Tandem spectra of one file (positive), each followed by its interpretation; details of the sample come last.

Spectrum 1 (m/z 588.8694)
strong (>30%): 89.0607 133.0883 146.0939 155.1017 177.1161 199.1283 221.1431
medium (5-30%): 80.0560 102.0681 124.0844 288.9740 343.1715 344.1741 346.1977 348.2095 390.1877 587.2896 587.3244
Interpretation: By mass alone: 89.0607 C4H9O2+. Retention 4.1 min.

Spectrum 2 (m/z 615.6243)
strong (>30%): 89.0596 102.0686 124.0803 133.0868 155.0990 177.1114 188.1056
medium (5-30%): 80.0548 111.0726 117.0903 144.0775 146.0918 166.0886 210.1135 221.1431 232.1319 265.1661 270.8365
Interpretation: By mass alone: 146.0918 C5H12N3O2+, 89.0596 C4H9O2+. Retention 4.1 min.

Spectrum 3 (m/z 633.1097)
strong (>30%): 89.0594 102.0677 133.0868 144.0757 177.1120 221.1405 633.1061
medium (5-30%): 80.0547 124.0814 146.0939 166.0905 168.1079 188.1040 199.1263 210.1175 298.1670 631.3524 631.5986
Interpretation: By mass alone: 144.0757 C5H10N3O2+, 89.0594 C4H9O2+. Retention 4.1 min.

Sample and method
Species: Homo sapiens
Instrument: impact
Study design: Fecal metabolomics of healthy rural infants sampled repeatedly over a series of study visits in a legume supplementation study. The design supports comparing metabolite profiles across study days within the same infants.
Sample metadata: extract: ethanol-water (9:1); material: feces; clinical group: healthy; time: day 2; method: C18 reverse phase, ESI positive, Maxis Impact HD
Study: Malawi Legume Study
